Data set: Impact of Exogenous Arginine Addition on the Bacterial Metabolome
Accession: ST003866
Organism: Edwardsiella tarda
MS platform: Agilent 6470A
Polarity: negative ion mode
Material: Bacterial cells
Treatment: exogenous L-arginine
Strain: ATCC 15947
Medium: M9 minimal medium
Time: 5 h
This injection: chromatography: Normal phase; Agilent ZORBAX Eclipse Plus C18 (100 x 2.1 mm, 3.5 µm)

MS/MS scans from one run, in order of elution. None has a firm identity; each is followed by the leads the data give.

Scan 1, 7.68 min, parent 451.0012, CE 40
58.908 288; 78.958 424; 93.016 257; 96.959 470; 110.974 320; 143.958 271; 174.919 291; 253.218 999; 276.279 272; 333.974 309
Likely inorganic or metal-containing ion. (p = 0.65) The spectrum may be mixed.

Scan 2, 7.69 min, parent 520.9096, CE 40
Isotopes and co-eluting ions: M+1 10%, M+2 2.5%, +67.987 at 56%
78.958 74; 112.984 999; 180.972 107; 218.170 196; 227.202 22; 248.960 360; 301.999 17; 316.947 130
Likely inorganic or metal-containing ion. (p = 0.80)

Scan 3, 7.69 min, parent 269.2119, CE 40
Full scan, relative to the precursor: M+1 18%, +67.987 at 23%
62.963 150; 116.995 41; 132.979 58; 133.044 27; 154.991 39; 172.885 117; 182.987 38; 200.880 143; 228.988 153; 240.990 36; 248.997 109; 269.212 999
The ion is C16H29O3-. A better scan would help confirm this.

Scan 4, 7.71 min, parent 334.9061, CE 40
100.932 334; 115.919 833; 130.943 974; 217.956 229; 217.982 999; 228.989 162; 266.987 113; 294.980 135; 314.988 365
Likely inorganic or metal-containing ion. (p = 0.80) The spectrum may be mixed.

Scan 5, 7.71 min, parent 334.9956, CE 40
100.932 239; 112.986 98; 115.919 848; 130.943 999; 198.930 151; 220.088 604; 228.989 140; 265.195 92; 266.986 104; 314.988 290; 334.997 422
Likely inorganic or metal-containing ion. (p = 0.80) The spectrum may be mixed.

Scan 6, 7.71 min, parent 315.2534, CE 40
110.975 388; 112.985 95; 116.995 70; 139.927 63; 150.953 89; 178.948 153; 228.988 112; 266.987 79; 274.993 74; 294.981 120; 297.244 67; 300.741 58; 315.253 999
Best ion formula, uncertain: C18H35O4-. The spectrum may be mixed.

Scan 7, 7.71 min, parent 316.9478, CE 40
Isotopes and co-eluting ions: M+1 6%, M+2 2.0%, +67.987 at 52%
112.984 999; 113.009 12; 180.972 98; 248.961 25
Probably not a sample metabolite as such: salt cluster ion, C5HO6F6Na2-. (p = 0.95)

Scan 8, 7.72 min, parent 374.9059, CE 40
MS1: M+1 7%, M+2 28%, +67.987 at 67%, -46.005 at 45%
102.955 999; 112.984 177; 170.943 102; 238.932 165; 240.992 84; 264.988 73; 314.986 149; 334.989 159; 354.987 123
Likely inorganic or metal-containing ion. A better scan would help confirm this. (p = 0.78)

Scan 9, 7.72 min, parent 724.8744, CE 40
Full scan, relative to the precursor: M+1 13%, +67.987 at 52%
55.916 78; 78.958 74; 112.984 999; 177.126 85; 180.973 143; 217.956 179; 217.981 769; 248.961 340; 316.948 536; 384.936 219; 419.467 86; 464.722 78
Probably not a sample metabolite as such: salt cluster ion, C11H7O18F6Na8-. (p = 0.54)

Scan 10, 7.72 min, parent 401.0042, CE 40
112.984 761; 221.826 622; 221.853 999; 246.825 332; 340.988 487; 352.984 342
Likely inorganic or metal-containing ion. (p = 0.65) The spectrum may be mixed.

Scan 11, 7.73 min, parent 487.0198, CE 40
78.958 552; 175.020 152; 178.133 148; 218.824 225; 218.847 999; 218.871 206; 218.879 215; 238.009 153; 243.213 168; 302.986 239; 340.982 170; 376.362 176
Likely inorganic or metal-containing ion. A better scan would help confirm this. (p = 0.77) The spectrum may be mixed.

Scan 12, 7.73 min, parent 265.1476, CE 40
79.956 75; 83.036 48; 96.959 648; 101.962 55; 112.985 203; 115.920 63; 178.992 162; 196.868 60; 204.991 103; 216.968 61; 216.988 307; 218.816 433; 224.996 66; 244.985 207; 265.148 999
The ion is C12H25O4S-. A better scan would help confirm this. The spectrum may be mixed.

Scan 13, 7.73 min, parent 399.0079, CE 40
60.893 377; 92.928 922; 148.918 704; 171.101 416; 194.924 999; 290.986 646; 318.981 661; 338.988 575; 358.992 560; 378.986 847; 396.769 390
Likely inorganic or metal-containing ion. (p = 0.80) The spectrum may be mixed.

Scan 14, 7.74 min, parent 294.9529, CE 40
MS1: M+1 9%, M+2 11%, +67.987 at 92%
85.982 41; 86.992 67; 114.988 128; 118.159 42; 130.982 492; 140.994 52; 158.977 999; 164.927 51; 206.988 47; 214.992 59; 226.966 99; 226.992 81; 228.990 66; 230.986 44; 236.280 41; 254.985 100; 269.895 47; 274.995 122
Likely inorganic or metal-containing ion. (p = 0.80)

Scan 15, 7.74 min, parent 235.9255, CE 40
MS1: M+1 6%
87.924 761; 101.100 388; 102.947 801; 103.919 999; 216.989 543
Likely inorganic or metal-containing ion. (p = 0.65)

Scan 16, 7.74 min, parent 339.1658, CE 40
70.883 37; 90.100 42; 96.959 999 <HO4S->; 146.957 42 <C4H3O2S2->; 170.978 58 <C3H7O4S2->; 219.070 51 <C9H15O4S->; 219.091 361; 271.227 142; 278.984 68; 298.993 92; 318.986 68; 339.166 819 <C15H31O4S2- (precursor)>
Likely formula C15H32O4S2 ([M-H]-, ion C15H31O4S2-). (p = 0.76) The spectrum may be mixed.
Possible structures for C15H32O4S2 [M-H]- (probability): CCCCCCCCCCCCSCCCOS(=O)(=O)O (in silico) (0.19); none of these (0.81)

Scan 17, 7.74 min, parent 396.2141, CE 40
54.903 65; 65.095 65; 78.958 161 <O3P->; 90.932 274; 146.923 117; 192.928 141; 199.169 999 <C12H23O2->; 218.182 485; 218.209 295 <C12H28NO2->; 228.204 112; 260.908 57; 278.280 68; 291.129 68; 335.997 69; 356.094 69; 393.740 67; 396.215 410 <C17H35NO7P- (precursor)>
A weak lead: LPE 12:0, C17H36NO7P, [M-H]-. A better scan would help confirm this. (p = 0.53) The spectrum may be mixed.

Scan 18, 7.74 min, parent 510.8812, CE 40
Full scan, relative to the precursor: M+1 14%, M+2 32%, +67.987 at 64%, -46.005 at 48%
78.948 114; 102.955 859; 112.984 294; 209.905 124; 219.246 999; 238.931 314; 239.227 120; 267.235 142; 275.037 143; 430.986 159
Likely inorganic or metal-containing ion. A better scan would help confirm this. (p = 0.78)

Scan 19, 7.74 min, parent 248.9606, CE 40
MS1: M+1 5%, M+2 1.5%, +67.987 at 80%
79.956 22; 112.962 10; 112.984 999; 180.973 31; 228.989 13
Probably not a sample metabolite as such: salt cluster ion, C4O4F6Na-. (p = 0.97)

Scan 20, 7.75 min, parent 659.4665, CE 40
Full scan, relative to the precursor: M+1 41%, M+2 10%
78.958 95 <O3P->; 110.984 69 <CH4O4P->; 112.984 33; 167.011 37; 201.154 22; 220.162 53; 220.188 118; 253.186 36; 253.217 999 <C16H29O2->; 253.248 28; 254.220 41; 255.233 367 <C16H31O2->; 330.775 21; 343.689 27; 423.251 57 <C20H40O7P->; 659.467 143 <C36H68O8P- (precursor)>
Likely formula C36H69O8P ([M-H]-, ion C36H68O8P-). Likely class: Glycerophospholipids. (p = 0.98).
Possible structures for C36H69O8P [M-H]- (probability): CCCCC=CCCCCCCCCCC(=O)OC(COC(=O)CCCCCCCCCCCCCCC)COP(=O)(O)OC (0.29); none of these (0.71)

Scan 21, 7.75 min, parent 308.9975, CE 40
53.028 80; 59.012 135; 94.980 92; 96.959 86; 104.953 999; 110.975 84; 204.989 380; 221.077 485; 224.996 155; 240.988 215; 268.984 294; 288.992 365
Best ion formula, uncertain: C12H3F6O3-. Some main peaks are unassigned, so the spectrum may be mixed. The spectrum may be mixed.

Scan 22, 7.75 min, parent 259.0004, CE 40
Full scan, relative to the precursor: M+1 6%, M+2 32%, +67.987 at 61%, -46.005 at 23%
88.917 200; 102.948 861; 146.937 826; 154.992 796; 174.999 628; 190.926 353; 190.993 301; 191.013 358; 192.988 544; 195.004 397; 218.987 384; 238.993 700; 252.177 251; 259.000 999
Probably not a sample metabolite as such: copper adduct ion, CuC6H11N3O3Na-. (p = 0.67)

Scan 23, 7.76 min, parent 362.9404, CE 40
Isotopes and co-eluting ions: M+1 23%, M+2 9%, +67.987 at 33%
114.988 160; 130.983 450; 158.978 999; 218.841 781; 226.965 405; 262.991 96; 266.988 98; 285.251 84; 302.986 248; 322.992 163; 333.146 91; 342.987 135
Likely inorganic or metal-containing ion. (p = 0.80)

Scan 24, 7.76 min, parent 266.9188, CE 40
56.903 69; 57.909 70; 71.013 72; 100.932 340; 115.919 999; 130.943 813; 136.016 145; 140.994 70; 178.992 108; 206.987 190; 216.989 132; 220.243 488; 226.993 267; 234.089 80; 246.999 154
Likely metal adduct ion. (p = 0.61) The spectrum may be mixed.

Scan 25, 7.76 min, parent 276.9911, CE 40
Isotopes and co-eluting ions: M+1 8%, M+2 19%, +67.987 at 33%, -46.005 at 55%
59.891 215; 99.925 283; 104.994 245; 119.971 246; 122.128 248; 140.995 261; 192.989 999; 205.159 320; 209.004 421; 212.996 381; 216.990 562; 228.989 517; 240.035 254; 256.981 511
Precursor loses HF to 256.981, CH4S to 228.989. Formula: undetermined. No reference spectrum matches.
